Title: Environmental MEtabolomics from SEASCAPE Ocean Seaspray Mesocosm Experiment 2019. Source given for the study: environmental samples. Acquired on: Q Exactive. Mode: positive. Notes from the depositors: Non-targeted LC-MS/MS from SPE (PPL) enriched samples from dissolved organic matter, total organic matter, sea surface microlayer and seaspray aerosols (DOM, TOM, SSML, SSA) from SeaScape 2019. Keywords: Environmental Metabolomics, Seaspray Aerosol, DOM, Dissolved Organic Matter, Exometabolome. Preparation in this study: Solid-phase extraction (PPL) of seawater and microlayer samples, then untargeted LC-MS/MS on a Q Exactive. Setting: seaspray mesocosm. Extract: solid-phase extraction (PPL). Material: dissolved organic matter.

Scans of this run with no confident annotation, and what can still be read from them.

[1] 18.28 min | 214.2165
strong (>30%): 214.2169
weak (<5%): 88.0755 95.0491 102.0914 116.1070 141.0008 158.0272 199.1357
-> Ion C13H28NO+, likely [M+H]+ of C13H27NO; structure open.

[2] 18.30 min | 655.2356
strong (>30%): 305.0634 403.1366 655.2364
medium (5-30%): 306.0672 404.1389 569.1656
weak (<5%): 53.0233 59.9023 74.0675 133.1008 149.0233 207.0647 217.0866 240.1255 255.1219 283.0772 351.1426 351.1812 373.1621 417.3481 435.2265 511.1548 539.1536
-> Best ion formula, uncertain: C32H40NaO13+. Estimated probability 0.69.
Assigned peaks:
149.0233 = C8H5O3+
305.0634 = C13H14NaO7+
373.1621 = C19H26NaO6+
403.1366 = C19H24NaO8+
655.2364 = C32H40NaO13+ (precursor)

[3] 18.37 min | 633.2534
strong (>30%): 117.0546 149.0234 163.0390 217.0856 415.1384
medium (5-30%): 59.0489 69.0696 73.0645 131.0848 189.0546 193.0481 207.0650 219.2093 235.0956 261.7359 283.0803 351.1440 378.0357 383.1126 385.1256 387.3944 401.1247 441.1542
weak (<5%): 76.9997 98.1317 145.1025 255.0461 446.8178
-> Ion C32H41O13+, likely [M+H]+ of C32H40O13; structure open. Estimated probability 0.72.
Assigned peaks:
59.0489 = C3H7O+
69.0696 = C5H9+
73.0645 = C4H9O+
117.0546 = C5H9O3+
131.0848 = C10H11+
149.0234 = C8H5O3+
163.0390 = C9H7O3+
189.0546 = C11H9O3+
207.0650 = C11H11O4+
217.0856 = C13H13O3+
235.0956 = C13H15O4+
283.0803 = C13H15O7+
351.1440 = C18H23O7+
383.1126 = C21H19O7+
415.1384 = C22H23O8+
441.1542 = C24H25O8+

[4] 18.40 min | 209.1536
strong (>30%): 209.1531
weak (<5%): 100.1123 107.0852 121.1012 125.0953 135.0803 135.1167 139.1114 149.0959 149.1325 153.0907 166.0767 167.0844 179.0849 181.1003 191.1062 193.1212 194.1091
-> Ion C13H21O2+, likely [M+H]+ of C13H20O2; structure open. Estimated probability 0.79.
Assigned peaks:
107.0852 = C8H11+
121.1012 = C9H13+ loss of C4H8O2
125.0953 = C8H13O+ loss of C5H8O
135.0803 = C9H11O+ loss of C4H10O
135.1167 = C10H15+ loss of C3H6O2
139.1114 = C9H15O+ loss of C4H6O
149.0959 = C10H13O+ loss of C3H8O
149.1325 = C11H17+ loss of C2H4O2
153.0907 = C9H13O2+ loss of C4H8
193.1212 = C12H17O2+ loss of CH4
209.1531 = C13H21O2+ (precursor)

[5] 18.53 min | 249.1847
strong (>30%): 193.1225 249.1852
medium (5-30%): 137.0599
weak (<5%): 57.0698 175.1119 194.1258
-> Likely 3',5'-Bis(tert-butyl)-4'-hydroxyacetophenone, CC(=O)c1cc(C(C)(C)C)c(O)c(C(C)(C)C)c1 (C16H24O2, [M+H]+). Estimated probability 0.86.
Assigned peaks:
137.0599 = C8H9O2+
193.1225 = C12H17O2+ from *c1cc(C(C)=O)cc(C(C)(C)C)c1O
249.1852 = C16H25O2+ (precursor)
Candidates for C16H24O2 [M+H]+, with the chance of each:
3',5'-Bis(tert-butyl)-4'-hydroxyacetophenone, CC(=O)c1cc(C(C)(C)C)c(O)c(C(C)(C)C)c1: 86%
1-(3,5-dibutyl-4-hydroxyphenyl)ethanone, CCCCc1cc(C(C)=O)cc(CCCC)c1O: 4%
something else: 10%

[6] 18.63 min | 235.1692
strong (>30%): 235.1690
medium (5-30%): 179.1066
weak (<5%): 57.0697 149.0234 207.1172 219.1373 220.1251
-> Likely 3,5-Ditert-butyl-4-hydroxybenzaldehyde, CC(C)(C)c1cc(C=O)cc(C(C)(C)C)c1O (C15H22O2, [M+H]+). Estimated probability 0.73.
Assigned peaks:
57.0697 = C4H9+ from *C(C)(C)C
179.1066 = C11H15O2+ from *c1cc(C=O)cc(C(C)(C)C)c1O
235.1690 = C15H23O2+ (precursor)
Candidates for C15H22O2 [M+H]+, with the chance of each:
3,5-Ditert-butyl-4-hydroxybenzaldehyde, CC(C)(C)c1cc(C=O)cc(C(C)(C)C)c1O: 73%
3,5-Di-tert-butylsalicylaldehyde, CC(C)(C)c1cc(C=O)c(O)c(C(C)(C)C)c1: 19%
something else: 8%

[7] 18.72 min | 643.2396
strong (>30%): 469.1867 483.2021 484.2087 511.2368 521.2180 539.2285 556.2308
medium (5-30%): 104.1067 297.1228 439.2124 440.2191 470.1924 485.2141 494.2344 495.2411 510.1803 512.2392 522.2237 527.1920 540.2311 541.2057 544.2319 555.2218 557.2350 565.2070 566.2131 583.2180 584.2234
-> Ion C34H35N4O9+, likely [M+H]+ of C34H34N4O9; structure open. Estimated probability 0.81.
Assigned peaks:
104.1067 = C5H14NO+
297.1228 = C17H17N2O3+
469.1867 = C27H25N4O4+
470.1924 = C24H28N3O7+
495.2411 = C32H33NO4+•
510.1803 = C33H24N3O3+
522.2237 = C28H32N3O7+
527.1920 = C29H27N4O6+
541.2057 = C30H29N4O6+
544.2319 = C32H34NO7+ loss of C2HN3O2
555.2218 = C31H31N4O6+ loss of C3H4O3
565.2070 = C32H29N4O6+ loss of C2H6O3
566.2131 = C29H32N3O9+ loss of C5H3N
583.2180 = C32H31N4O7+ loss of C2H4O2

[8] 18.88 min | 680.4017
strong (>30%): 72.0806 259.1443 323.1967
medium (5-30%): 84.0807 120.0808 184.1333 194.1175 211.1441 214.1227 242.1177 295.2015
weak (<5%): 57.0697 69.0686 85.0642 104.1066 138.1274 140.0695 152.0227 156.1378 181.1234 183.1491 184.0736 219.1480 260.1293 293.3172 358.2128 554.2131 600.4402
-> Fragments with one fitting formula: 120.0808 C8H10N+, 84.0807 C5H10N+, 72.0806 C4H10N+. Commonly read as 120.0808 (phenylalanine immonium), though other structures fit. No formula scored well. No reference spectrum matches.

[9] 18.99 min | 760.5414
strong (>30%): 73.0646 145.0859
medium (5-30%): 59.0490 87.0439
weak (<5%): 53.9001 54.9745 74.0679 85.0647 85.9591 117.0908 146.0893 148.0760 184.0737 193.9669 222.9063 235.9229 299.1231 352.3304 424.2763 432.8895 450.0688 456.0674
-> Fragments with one fitting formula: 145.0859 C7H13O3+, 87.0439 C4H7O2+, 73.0646 C4H9O+, 59.0490 C3H7O+. No formula scored well. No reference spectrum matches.

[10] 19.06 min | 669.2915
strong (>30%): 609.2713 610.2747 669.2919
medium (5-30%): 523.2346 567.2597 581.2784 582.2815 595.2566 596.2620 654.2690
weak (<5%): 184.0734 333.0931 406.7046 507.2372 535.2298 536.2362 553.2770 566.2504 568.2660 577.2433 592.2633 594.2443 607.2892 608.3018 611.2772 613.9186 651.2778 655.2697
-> Mass differences fit C2H4O2 to 609.2713. Formula candidates: C40H40F3N2O4+ 0.09. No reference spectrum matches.

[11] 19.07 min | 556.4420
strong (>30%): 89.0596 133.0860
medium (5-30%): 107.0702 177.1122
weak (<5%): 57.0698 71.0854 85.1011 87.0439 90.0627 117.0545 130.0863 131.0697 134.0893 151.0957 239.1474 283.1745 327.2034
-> [M+NH4]+ of C28H58O9; probably Octaethylene glycol monododecyl ether, CCCCCCCCCCCCOCCOCCOCCOCCOCCOCCOCCOCCO or a near isomer. Estimated probability 0.71.
Assigned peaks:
87.0439 = C4H7O2+
89.0596 = C4H9O2+
107.0702 = C4H11O3+
117.0545 = C5H9O3+
133.0860 = C6H13O3+
177.1122 = C8H17O4+
Candidates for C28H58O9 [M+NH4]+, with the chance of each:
Octaethylene glycol monododecyl ether, CCCCCCCCCCCCOCCOCCOCCOCCOCCOCCOCCOCCO: 71%
something else: 29%

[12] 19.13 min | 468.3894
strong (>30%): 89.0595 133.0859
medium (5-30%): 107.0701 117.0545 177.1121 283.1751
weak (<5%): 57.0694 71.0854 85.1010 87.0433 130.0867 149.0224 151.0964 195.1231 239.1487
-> Ion C24H54NO7+, likely [M+NH4]+ of C24H50O7; structure open. Estimated probability 0.83.
Assigned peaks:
85.1010 = C6H13+
107.0701 = C4H11O3+
117.0545 = C5H9O3+
195.1231 = C8H19O5+
239.1487 = C10H23O6+
283.1751 = C12H27O7+
Candidates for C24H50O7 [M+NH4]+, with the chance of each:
Hexaethylene glycol monododecyl ether, CCCCCCCCCCCCOCCOCCOCCOCCOCCOCCO: 38%
CCCCCCCCCCC(C)OCCOCCOCCOCCOCCOCCO (in silico): 5%
something else: 57%

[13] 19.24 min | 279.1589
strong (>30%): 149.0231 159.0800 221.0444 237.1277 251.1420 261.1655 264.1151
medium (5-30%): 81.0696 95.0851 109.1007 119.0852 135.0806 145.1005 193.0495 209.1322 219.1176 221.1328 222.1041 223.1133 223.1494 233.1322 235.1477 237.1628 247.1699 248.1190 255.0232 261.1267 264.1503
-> Composition C16H23O4+; not identified further.

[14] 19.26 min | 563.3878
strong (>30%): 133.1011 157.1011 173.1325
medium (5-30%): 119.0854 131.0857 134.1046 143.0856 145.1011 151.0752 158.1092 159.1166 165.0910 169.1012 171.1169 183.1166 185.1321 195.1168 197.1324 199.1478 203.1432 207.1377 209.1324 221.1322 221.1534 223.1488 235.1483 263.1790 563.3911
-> Ion C40H51O2+, likely [M+H]+ of C40H50O2; structure open. Estimated probability 0.79.
Assigned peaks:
119.0854 = C9H11+
131.0857 = C10H11+
133.1011 = C10H13+
143.0856 = C11H11+
145.1011 = C11H13+
151.0752 = C9H11O2+
157.1011 = C12H13+
159.1166 = C12H15+
165.0910 = C10H13O2+
169.1012 = C13H13+
171.1169 = C13H15+
173.1325 = C13H17+
183.1166 = C14H15+
185.1321 = C14H17+
195.1168 = C15H15+
197.1324 = C15H17+
199.1478 = C15H19+
203.1432 = C14H19O+
207.1377 = C13H19O2+
209.1324 = C16H17+
221.1322 = C17H17+
221.1534 = C14H21O2+
223.1488 = C17H19+
235.1483 = C18H19+
263.1790 = C20H23+
563.3911 = C40H51O2+ (precursor)

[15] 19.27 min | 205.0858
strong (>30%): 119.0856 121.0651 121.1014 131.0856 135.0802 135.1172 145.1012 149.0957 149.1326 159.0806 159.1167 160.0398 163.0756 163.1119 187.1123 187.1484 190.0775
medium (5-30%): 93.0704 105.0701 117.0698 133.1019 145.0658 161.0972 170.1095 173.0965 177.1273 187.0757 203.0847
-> Composition C12H13O3+; not identified further.

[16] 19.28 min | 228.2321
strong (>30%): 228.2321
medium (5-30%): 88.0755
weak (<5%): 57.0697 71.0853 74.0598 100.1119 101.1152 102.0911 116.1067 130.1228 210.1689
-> [M+H]+ of C14H29NO; probably Tetradecanamide, CCCCCCCCCCCCCC(N)=O or a near isomer. Estimated probability 0.89.
Assigned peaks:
57.0697 = C4H9+
71.0853 = C5H11+
74.0598 = C3H8NO+
88.0755 = C4H10NO+
100.1119 = C6H14N+
102.0911 = C5H12NO+
116.1067 = C6H14NO+
130.1228 = C7H16NO+ loss of C7H14
228.2321 = C14H30NO+ (precursor)
Candidates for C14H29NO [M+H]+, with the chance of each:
Tetradecanamide, CCCCCCCCCCCCCC(N)=O: 89%
something else: 11%

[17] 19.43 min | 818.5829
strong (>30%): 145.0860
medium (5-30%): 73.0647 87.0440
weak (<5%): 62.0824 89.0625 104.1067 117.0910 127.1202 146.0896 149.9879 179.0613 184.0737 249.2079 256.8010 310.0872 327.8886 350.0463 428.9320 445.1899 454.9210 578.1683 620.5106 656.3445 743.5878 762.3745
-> Fragments with one fitting formula: 145.0860 C7H13O3+, 87.0440 C4H7O2+, 73.0647 C4H9O+. No formula scored well. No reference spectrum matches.

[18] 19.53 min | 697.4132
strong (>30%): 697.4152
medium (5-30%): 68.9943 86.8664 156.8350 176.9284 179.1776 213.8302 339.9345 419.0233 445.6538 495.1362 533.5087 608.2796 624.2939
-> Composition C35H62NaO12+; not identified further. Another ion of the same compound would help confirm this.

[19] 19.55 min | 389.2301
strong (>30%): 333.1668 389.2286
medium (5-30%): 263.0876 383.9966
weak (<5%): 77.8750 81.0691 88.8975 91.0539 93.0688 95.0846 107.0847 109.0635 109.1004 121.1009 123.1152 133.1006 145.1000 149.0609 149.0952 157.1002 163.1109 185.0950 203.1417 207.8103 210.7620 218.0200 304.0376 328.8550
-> Best ion formula, uncertain: C21H34NaO5+. Estimated probability 0.62.
Assigned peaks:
81.0691 = C6H9+
91.0539 = C7H7+
93.0688 = C7H9+
95.0846 = C7H11+
107.0847 = C8H11+
109.1004 = C8H13+
121.1009 = C9H13+
133.1006 = C10H13+
145.1000 = C11H13+
149.0952 = C10H13O+
157.1002 = C12H13+
163.1109 = C11H15O+
185.0950 = C13H13O+
333.1668 = C17H26NaO5+ loss of C4H8
389.2286 = C21H34NaO5+ (precursor)
Candidates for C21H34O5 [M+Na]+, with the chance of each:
CCC(C)(C)C(=O)OC12CC3CC(CC(OC(=O)OC(C)(C)C)(C3)C1)C2: 21%
something else: 79%
